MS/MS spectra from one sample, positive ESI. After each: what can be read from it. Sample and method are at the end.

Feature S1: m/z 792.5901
91.054: 74 (C7H7+)
93.070: 82 (C7H9+)
95.085: 102 (C7H11+)
105.070: 62 (C8H9+)
107.085: 59 (C8H11+)
109.101: 45 (C8H13+)
117.070: 39
119.086: 82 (C9H11+)
121.101: 73 (C9H13+)
125.000: 32
129.055: 30
131.086: 61 (C10H11+)
133.101: 68 (C10H13+)
135.117: 46 (C10H15+)
145.102: 43 (C11H13+)
146.982: 52
147.117: 40
159.117: 30
161.133: 33
171.117: 27
175.148: 27
184.074: 977 (C5H15NO4P+)
185.077: 159
186.078: 150
187.081: 30
203.180: 46 (C15H23+)
308.332: 139 (C21H42N+)
334.347: 52 (C23H44N+)
361.274: 205 (C23H37O3+)
387.290: 1000 (C25H39O3+)
406.309: 215 (C21H45NO4P+)
432.324: 92 (C23H47NO4P+)
607.558: 91
651.533: 42
668.596: 57
733.514: 41 (C43H74O7P+)
Result: Best ion formula, uncertain: C46H83NO7P+. Class: Glycerophospholipids. (p = 0.80). Eluted at 3598 s.

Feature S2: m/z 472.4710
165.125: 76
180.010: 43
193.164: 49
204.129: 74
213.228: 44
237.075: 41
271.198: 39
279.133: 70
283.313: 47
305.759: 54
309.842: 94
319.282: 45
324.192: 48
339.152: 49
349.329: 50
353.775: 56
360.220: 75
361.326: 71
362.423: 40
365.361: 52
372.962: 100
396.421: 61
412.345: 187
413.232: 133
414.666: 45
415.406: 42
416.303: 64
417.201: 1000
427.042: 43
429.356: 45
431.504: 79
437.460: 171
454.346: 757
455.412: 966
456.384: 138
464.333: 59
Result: Best ion formula, uncertain: C29H62NO3+. A better scan would help confirm this. Some main peaks are unassigned, so the spectrum may be mixed. Eluted at 3595 s.

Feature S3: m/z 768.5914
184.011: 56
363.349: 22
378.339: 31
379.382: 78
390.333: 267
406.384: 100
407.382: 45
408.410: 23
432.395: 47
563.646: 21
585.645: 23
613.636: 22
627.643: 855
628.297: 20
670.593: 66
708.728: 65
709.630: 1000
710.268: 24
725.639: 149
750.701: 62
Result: Best ion formula, uncertain: C44H83NO7P+. A better scan would help confirm this. Some main peaks are unassigned, so the spectrum may be mixed. Eluted at 3609 s.

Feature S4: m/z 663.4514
439.204: 135 (C26H32O4P+)
495.266: 1000 (C30H40O4P+)
551.329: 721 (C34H48O4P+)
607.391: 207 (C38H56O4P+)
Result: Likely Tris(2,4-di-tert-butylphenyl)phosphate, CC(C)(C)c1ccc(OP(=O)(Oc2ccc(C(C)(C)C)cc2C(C)(C)C)Oc2ccc(C(C)(C)C)cc2C(C)(C)C)c(C(C)(C)C)c1 or a close isomer (C42H63O4P, [M+H]+). Class: Organic phosphoric acids and derivatives. (p = 0.75). Eluted at 3590 s.
Chance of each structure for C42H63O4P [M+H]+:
  Tris(2,4-di-tert-butylphenyl)phosphate, CC(C)(C)c1ccc(OP(=O)(Oc2ccc(C(C)(C)C)cc2C(C)(C)C)Oc2ccc(C(C)(C)C)cc2C(C)(C)C)c(C(C)(C)C)c1, p=0.40
  tris(3,5-ditert-butylphenyl) phosphate, CC(C)(C)c1cc(OP(=O)(Oc2cc(C(C)(C)C)cc(C(C)(C)C)c2)Oc2cc(C(C)(C)C)cc(C(C)(C)C)c2)cc(C(C)(C)C)c1, p=0.04
  not listed, p=0.56

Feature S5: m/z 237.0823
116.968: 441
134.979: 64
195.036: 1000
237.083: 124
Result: Likely calcium adduct ion: CaC8H21O3S+. (p = 0.93). Eluted at 3596 s.

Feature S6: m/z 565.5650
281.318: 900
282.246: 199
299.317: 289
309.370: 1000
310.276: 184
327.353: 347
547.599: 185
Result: The ion is C36H73N2O2+. A better scan would help confirm this. Some main peaks are unassigned, so the spectrum may be mixed. Eluted at 3614 s.

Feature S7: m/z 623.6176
95.086: 30
150.856: 21
172.155: 21
200.895: 25
215.833: 23
275.174: 21
281.295: 321 (C18H37N2+)
282.279: 983 (C18H36NO+)
283.281: 165
284.295: 32
296.293: 37
299.306: 679 (C18H39N2O+)
300.307: 102
309.327: 340 (C20H41N2+)
310.310: 1000 (C20H40NO+)
311.314: 188
325.272: 43
327.337: 662 (C20H43N2O+)
328.340: 112
355.329: 23
455.192: 39
511.264: 71
512.265: 25
565.565: 123 (C36H73N2O2+)
566.573: 51
623.619: 54 (precursor)
Result: Best ion formula, uncertain: C38H79N4O2+. A better scan would help confirm this. (p = 0.71). Eluted at 3615 s.
Chance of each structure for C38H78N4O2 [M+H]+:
  CCCCCCCCCCCCCCCC(=O)NCCNCCNCCNC(=O)CCCCCCCCCCCCCCC, p=0.27
  not listed, p=0.73

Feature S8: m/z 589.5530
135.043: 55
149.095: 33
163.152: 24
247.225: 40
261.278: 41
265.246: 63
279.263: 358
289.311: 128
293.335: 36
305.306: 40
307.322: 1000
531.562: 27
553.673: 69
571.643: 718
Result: The ion is C39H73O3+. A better scan would help confirm this. Eluted at 3633 s.

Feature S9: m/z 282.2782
95.085: 76 (C7H11+)
97.065: 30 (C6H9O+)
97.101: 123 (C7H13+)
100.076: 53 (C5H10NO+)
107.085: 28 (C8H11+)
109.101: 68 (C8H13+)
111.081: 46 (C7H11O+)
111.117: 94 (C8H15+)
114.091: 99 (C6H12NO+)
121.101: 71 (C9H13+)
123.117: 49 (C9H15+)
125.096: 48 (C8H13O+)
125.133: 29 (C9H17+)
128.107: 86 (C7H14NO+)
135.117: 116 (C10H15+)
137.133: 32 (C10H17+)
139.112: 48 (C9H15O+)
142.123: 64 (C8H16NO+)
149.133: 100 (C11H17+)
151.148: 30 (C11H19+)
153.128: 36 (C10H17O+)
156.139: 47 (C9H18NO+)
163.148: 68
165.164: 27 (C12H21+)
167.143: 25 (C11H19O+)
170.154: 39 (C10H20NO+)
177.164: 49
181.159: 20 (C12H21O+)
184.170: 37 (C11H22NO+)
191.180: 38
198.186: 30 (C12H24NO+)
212.201: 33 (C13H26NO+)
226.217: 30 (C14H28NO+)
247.242: 345 (C18H31+)
265.253: 307 (C18H33O+)
282.279: 1000 (precursor)
Result: Tentatively the lipid FA 18:1 amide (C18H35NO, [M+H]+). (p = 0.61). Eluted at 3605 s.

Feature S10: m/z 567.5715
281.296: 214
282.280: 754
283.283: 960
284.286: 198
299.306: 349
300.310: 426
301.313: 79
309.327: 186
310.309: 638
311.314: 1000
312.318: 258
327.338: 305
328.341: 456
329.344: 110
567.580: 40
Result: The ion is C36H73N2O2+. What was isolated is the M+2 isotope of that ion. Eluted at 3622 s.

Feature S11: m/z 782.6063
93.070: 31
95.085: 66 (C7H11+)
97.101: 31
107.086: 26
109.101: 40
120.966: 34
121.101: 47 (C9H13+)
123.117: 24
125.000: 23
135.117: 34
146.982: 1000
164.009: 44
184.073: 784 (C5H15NO4P+)
264.269: 29
265.253: 26
294.316: 23
295.319: 24
364.290: 26
389.305: 111 (C25H41O3+)
390.309: 209
391.312: 150
392.324: 47
393.296: 45
417.337: 45 (C27H45O3+)
418.340: 95
419.344: 79
467.253: 37
577.507: 262
577.581: 130
599.495: 411
599.580: 40
600.500: 39
619.565: 51 (C40H75O4+)
641.539: 28
723.532: 369 (C42H76O7P+)
724.537: 31
Result: Best ion formula, uncertain: C45H85NO7P+. A better scan would help confirm this. (p = 0.65). Eluted at 3600 s.

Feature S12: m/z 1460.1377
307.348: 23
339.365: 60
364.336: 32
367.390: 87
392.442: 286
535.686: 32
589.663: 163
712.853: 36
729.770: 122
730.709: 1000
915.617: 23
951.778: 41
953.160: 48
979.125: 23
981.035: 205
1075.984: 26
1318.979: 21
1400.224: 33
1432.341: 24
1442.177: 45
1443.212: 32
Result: Best ion formula, uncertain: C82H161N2O14P2+. This ion alone may not settle the call. Some main peaks are unassigned, so the spectrum may be mixed. Eluted at 3632 s.

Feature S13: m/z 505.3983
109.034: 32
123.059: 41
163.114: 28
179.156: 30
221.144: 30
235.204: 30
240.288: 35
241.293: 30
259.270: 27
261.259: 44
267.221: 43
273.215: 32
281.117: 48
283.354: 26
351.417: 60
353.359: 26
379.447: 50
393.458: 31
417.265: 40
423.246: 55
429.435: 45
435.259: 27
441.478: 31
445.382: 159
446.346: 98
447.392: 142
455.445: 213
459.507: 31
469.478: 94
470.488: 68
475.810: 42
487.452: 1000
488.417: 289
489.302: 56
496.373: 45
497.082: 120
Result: Best ion formula, uncertain: C30H53N2O4+. A better scan would help confirm this. Eluted at 3602 s.

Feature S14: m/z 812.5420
120.966: 57
146.982: 280
184.073: 1000 (C5H15NO4P+)
185.077: 64
207.998: 662
341.305: 21
605.551: 232 (C39H73O4+)
606.554: 98
607.558: 52
627.533: 172 (C41H71O4+)
628.536: 240
629.540: 125 (C40H71NO4+•)
725.509: 29
752.528: 147
753.532: 79
Result: Probably PS 38:4, C44H78NO10P, as [M+H]+. (p = 0.90). Eluted at 3607 s.

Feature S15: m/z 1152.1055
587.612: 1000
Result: Best ion formula, uncertain: C72H144N4NaO4+. This ion alone may not settle the call. Eluted at 3623 s.

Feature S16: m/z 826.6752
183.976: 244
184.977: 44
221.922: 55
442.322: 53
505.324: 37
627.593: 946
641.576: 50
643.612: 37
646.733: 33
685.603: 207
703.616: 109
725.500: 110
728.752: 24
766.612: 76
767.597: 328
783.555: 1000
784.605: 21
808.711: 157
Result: Best ion formula, uncertain: C48H92NO9+. A better scan would help confirm this. Eluted at 3626 s.

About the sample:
Sample origin: Homo sapiens
MS platform: LTQ Orbitrap Velos
Preparation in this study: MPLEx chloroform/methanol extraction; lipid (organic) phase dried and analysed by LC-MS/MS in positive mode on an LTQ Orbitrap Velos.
Material: Calu-3 2B4 cells
Method: lipidomics, positive mode
Time: 3 hours
Treatment: MERS-CoV expressing RFP infection
Project: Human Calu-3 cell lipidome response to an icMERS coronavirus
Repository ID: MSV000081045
